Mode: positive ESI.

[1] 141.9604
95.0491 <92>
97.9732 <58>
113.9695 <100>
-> Ion formula probably C4NO3S+. This ion alone may not settle the call. RT = 0.9 min

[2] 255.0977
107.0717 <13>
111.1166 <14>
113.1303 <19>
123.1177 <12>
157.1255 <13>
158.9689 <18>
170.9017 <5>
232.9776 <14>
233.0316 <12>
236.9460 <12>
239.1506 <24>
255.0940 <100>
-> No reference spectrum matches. No formula scored well. Small ions: 111.1166 C8H15+. RT = 0.9 min

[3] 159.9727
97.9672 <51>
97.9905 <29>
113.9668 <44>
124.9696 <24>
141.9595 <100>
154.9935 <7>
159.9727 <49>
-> Likely inorganic or metal-containing ion. A better scan would help confirm this. RT = 1.1 min

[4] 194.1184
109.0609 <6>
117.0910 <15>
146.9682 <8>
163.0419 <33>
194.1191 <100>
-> Ion formula probably C11H16NO2+. RT = 1.2 min

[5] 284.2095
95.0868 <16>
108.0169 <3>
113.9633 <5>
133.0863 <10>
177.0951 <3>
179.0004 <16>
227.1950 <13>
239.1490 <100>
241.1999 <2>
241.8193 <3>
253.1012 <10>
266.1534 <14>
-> Likely formula C12H26O6 ([M+NH4]+, ion C12H30NO6+). Likely class: Organooxygen compounds. A better scan would help confirm this. RT = 1.8 min.
Fragment ions: m/z 95.0868 C7H11+ (loss of C5H19NO6) | m/z 133.0863 C6H13O3+ (loss of C6H17NO3) | m/z 239.1490 C10H23O6+ (loss of C2H7N)
Candidates for C12H26O6 [M+NH4]+, with the chance of each: 3,6,9,12,15-Pentaoxaheptadecan-1-ol, CCOCCOCCOCCOCCOCCO, p=0.44 | not listed, p=0.56

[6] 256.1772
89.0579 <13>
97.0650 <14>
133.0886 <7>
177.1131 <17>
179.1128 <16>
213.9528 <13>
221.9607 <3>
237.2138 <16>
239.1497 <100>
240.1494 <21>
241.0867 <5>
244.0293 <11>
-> Likely pentaethylene glycol, OCCOCCOCCOCCOCCO (C10H22O6, [M+NH4]+). RT = 1.8 min.
Fragment ions: m/z 89.0579 C4H9O2+ (loss of C6H17NO4) | m/z 97.0650 C6H9O+ (loss of C4H17NO5) | m/z 177.1131 C8H17O4+ (loss of C2H9NO2) | m/z 239.1497 C10H23O6+ (loss of NH3)
Candidates for C10H22O6 [M+NH4]+, with the chance of each: pentaethylene glycol, OCCOCCOCCOCCOCCO, p=0.86 | not listed, p=0.14

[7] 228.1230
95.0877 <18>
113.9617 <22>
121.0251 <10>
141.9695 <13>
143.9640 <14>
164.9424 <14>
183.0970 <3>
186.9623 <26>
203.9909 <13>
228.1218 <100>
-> Ion formula probably C11H18NO4+. A better scan would help confirm this. Much of the strong signal is not assigned to this ion. RT = 2.0 min

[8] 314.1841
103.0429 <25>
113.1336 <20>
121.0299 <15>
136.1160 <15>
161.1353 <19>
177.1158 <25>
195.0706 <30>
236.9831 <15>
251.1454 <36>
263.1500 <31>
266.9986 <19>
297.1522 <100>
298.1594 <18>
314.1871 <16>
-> Ion formula probably C12H28NO8+. A better scan would help confirm this. RT = 2.1 min.
Fragment ions: m/z 113.1336 C8H17+ | m/z 121.0299 C7H5O2+ (loss of C5H23NO6) | m/z 297.1522 C12H25O8+ (loss of NH3)

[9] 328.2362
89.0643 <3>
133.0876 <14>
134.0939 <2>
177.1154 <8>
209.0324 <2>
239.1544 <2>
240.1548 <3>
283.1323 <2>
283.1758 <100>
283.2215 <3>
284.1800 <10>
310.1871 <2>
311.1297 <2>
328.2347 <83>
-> [M+NH4]+ of C14H30O7; best candidate, uncertain: CCOCCOCCOCCOCCOCCOCCO. Likely class: Organooxygen compounds. A better scan would help confirm this. RT = 2.2 min.
Fragment ions: m/z 283.1758 C12H27O7+ (loss of C2H7N) | m/z 328.2347 precursor
Candidates for C14H30O7 [M+NH4]+, with the chance of each: CCOCCOCCOCCOCCOCCOCCO, p=0.52 | not listed, p=0.48

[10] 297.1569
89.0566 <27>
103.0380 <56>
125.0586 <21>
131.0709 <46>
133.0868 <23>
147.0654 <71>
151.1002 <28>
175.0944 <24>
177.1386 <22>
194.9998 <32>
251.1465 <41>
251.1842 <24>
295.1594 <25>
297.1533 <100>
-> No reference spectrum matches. No formula scored well. Precursor loses C6H10O4 to 151.1002. Small ions: 103.0380 C4H7O3+. RT = 2.2 min

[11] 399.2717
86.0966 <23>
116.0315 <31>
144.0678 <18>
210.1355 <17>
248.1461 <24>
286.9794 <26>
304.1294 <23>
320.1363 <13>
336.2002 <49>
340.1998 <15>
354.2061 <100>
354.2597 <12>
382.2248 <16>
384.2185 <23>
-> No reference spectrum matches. No formula scored well. Precursor loses C3H9N to 340.1998. Small ions: 86.0966 C5H12N+. Often a marker: 86.0966 (leucine or isoleucine immonium); isomers are possible. RT = 2.3 min

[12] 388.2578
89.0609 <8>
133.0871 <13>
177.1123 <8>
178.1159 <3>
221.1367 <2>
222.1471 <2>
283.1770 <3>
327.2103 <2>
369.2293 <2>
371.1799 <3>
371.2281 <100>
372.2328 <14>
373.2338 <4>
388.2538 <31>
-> Likely Octaethylene glycol, OCCOCCOCCOCCOCCOCCOCCOCCO (C16H34O9, [M+NH4]+). Likely class: Organooxygen compounds. RT = 2.4 min.
Fragment ions: m/z 89.0609 C4H9O2+ | m/z 133.0871 C6H13O3+ | m/z 177.1123 C8H17O4+ | m/z 371.2281 C16H35O9+ (loss of NH3) | m/z 388.2538 precursor
Candidates for C16H34O9 [M+NH4]+, with the chance of each: Octaethylene glycol, OCCOCCOCCOCCOCCOCCOCCOCCO, p=0.89 | not listed, p=0.11

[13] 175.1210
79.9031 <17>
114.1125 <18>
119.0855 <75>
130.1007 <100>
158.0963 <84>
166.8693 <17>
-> Ion formula probably C6H15N4O2+. A better scan would help confirm this. RT = 2.6 min

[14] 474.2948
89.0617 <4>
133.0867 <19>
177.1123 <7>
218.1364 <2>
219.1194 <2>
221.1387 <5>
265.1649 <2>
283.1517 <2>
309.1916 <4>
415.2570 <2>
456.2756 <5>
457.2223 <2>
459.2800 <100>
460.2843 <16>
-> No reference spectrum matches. Ranked ion formulas (unconfirmed): C26H40N3O5+ 0.14. RT = 2.7 min

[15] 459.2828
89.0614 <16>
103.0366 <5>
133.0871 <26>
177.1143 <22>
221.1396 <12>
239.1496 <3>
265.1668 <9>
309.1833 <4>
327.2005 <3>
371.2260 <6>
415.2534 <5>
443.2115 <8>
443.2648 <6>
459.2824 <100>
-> Likely decaethylene glycol, OCCOCCOCCOCCOCCOCCOCCOCCOCCOCCO (C20H42O11, [M+H]+). Likely class: Organooxygen compounds. RT = 2.7 min.
Fragment ions: m/z 89.0614 C4H9O2+ | m/z 133.0871 C6H13O3+ | m/z 221.1396 C10H21O5+ | m/z 239.1496 C10H23O6+ | m/z 265.1668 C12H25O6+ (loss of C8H18O5) | m/z 327.2005 C14H31O8+ (loss of C6H12O3) | m/z 371.2260 C16H35O9+ (loss of C4H8O2) | m/z 415.2534 C18H39O10+ (loss of C2H4O) | m/z 459.2824 precursor
Candidates for C20H42O11 [M+H]+, with the chance of each: decaethylene glycol, OCCOCCOCCOCCOCCOCCOCCOCCOCCOCCO, p=0.83 | not listed, p=0.17

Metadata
Source: Homo sapiens
Mass spectrometer: maXis
Preparation in this study: Skin swab extracts analysed by LC-MS/MS on a maXis qTOF instrument.
Material: skin swab extract
Dataset: skin swabs
